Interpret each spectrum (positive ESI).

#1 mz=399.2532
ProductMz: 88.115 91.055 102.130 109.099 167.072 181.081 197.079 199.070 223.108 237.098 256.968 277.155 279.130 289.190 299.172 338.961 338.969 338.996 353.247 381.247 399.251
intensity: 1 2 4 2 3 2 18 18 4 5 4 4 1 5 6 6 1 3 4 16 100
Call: Best ion formula, uncertain: C25H35O4+. RT = 8.9 min

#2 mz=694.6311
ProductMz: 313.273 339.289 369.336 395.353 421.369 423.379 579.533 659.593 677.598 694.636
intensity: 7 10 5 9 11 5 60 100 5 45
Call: Composition C43H84NO5+; not identified further. RT = 8.9 min

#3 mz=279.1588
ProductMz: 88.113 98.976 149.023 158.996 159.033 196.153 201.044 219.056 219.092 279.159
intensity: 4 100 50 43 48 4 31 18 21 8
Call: Probably not a sample metabolite as such: calcium adduct ion, CaC10H27N2O4+. Estimated probability 0.73. RT = 9.0 min

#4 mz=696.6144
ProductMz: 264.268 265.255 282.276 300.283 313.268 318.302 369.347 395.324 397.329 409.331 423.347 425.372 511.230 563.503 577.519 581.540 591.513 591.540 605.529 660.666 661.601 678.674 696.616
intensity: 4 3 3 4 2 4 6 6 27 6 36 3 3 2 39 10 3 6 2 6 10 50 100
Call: Best ion formula, uncertain: C42H82NO6+. Likely class: Glycerolipids. Estimated probability 0.90. RT = 9.0 min.
Peak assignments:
- m/z 696.616 C42H82NO6+ (precursor)
- m/z 661.601 C42H79NO4+•
- m/z 591.540 C41H69NO+•
- m/z 577.519 C37H69O4+
- m/z 563.503 C36H67O4+
- m/z 423.347 C26H47O4+
- m/z 409.331 C25H45O4+
- m/z 397.329 C24H45O4+
- m/z 318.302 C18H40NO3+
- m/z 265.255 C18H33O+
- m/z 264.268 C18H34N+

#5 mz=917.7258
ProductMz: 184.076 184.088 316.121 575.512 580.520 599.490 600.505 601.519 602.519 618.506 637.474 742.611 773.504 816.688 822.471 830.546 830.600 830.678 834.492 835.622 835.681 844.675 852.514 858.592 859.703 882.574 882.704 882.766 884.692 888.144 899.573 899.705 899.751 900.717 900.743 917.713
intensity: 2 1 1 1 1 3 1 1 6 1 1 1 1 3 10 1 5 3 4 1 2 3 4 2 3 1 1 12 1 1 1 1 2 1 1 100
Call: Best ion formula, uncertain: C57H98NaO7+. This ion alone may not settle the call. RT = 9.1 min

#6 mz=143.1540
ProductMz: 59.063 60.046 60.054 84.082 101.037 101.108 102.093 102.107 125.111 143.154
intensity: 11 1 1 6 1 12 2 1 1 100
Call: C8H19N2+; most likely C8H18N2 as [M+H]+. No structure assigned. Likely class: Organonitrogen compounds. Estimated probability 0.87. RT = 9.3 min.
Peak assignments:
- m/z 143.154 C8H19N2+ (precursor)
- m/z 101.108 C5H13N2+ (C3H6 lost)
- m/z 84.082 C5H10N+ (C3H9N lost)
Structure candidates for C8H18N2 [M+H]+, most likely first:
- N,N'-di(propan-2-yl)ethene-1,2-diamine, CC(C)NC=CNC(C)C (0.06)
- N,N'-di(propan-2-yl)ethanimidamide, CC(=NC(C)C)NC(C)C (0.06)
- something else (0.88)

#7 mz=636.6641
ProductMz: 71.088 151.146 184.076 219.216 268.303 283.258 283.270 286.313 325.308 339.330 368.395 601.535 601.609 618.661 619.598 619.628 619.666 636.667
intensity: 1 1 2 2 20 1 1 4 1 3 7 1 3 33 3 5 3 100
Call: Best ion formula, uncertain: C42H86NO2+. This scan alone may not settle the call. RT = 9.3 min

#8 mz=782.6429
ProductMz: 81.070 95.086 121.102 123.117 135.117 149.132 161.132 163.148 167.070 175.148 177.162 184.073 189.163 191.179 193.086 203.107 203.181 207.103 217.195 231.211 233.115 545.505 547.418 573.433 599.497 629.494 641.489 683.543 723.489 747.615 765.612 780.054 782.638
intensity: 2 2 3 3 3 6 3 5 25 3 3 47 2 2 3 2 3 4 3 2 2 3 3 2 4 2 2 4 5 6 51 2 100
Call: Low-mass fragments fit 163.148 C12H19+, 135.117 C10H15+, 123.117 C9H15+, 121.102 C9H13+. RT = 9.3 min

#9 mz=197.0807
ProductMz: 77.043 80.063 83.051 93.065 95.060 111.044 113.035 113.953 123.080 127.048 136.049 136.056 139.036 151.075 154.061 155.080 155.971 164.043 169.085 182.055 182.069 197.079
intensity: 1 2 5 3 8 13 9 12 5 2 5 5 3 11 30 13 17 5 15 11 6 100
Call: Mass differences fit CH2O2 to 151.075, C2H2O3 to 123.080. RT = 9.3 min

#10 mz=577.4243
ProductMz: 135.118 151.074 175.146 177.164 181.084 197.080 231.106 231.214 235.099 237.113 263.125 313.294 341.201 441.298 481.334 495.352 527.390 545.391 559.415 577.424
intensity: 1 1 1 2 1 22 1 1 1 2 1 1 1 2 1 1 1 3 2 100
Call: Ranked ion formulas (unconfirmed): C30H61N2O6S+ (85% of fragment height). Low-mass fragments fit 135.118 C10H15+. RT = 9.4 min

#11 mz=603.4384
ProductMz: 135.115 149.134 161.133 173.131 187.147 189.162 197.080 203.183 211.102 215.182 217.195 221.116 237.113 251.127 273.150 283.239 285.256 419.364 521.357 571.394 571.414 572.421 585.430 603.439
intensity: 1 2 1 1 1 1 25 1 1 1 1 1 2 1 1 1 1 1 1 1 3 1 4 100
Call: Ranked ion formulas (unconfirmed): C38H60NaO4+ (88% of fragment height). Mass differences fit H2O to 585.430, CH4O to 571.414. Low-mass fragments fit 149.134 C11H17+. RT = 9.4 min

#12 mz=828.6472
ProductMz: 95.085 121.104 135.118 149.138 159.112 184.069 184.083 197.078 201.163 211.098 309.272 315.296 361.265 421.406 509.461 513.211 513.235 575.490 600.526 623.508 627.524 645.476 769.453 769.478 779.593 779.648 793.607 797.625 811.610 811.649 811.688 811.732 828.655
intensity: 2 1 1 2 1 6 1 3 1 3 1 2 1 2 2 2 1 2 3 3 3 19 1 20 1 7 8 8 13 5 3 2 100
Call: Best ion formula, uncertain: C47H91NO8P+. RT = 9.4 min

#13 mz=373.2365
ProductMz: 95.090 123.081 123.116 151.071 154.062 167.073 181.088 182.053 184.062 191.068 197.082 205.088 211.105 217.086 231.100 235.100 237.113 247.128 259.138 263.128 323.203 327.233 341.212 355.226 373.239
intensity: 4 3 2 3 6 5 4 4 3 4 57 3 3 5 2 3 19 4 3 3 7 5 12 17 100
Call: Composition C23H33O4+; not identified further. This scan alone may not settle the call. Estimated probability 0.94. RT = 9.5 min.
Peak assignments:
- m/z 373.239 C23H33O4+ (precursor)
- m/z 355.226 C23H31O3+ (H2O lost)
- m/z 341.212 C22H29O3+ (CH4O lost)
- m/z 327.233 C22H31O2+ (CH2O2 lost)
- m/z 263.128 C15H19O4+
- m/z 237.113 C13H17O4+
- m/z 217.086 C13H13O3+
- m/z 197.082 C10H13O4+
- m/z 123.081 C8H11O+
Structure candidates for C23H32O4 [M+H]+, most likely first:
- Metachromin T, COc1cc(OC)c2c(c1O)C=CC(C)(CCC1(C)CCC=C(C)C1C)O2 (0.04)
- CC=C(CC1=C(C)C(=O)C(OC)=C(OC)C1=O)CC(C)(C)CC=C1CC1C (0.03)
- COC1=CC(=O)C(OC)=C(CC2(C)C(C)CCC3(C)C(C)=CCCC32)C1=O (0.03)
- something else (0.90)

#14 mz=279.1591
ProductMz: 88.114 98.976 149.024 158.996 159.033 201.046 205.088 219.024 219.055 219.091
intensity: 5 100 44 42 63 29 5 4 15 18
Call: Probably not a sample metabolite as such: calcium adduct ion, CaC10H27N2O4+. Estimated probability 0.73. RT = 9.6 min

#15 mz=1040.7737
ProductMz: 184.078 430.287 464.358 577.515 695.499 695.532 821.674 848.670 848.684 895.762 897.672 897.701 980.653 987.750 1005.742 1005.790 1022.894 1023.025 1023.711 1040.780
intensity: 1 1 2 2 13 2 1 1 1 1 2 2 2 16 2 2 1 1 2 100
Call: Best ion formula, uncertain: C69H102NO6+. This scan alone may not settle the call. RT = 9.7 min

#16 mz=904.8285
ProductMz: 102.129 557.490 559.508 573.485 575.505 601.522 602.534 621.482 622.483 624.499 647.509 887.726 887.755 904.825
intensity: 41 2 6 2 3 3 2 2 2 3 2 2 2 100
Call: Best ion formula, uncertain: C57H110NO6+. This scan alone may not settle the call. RT = 10.1 min

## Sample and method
Sample: run type: pooled QC
Data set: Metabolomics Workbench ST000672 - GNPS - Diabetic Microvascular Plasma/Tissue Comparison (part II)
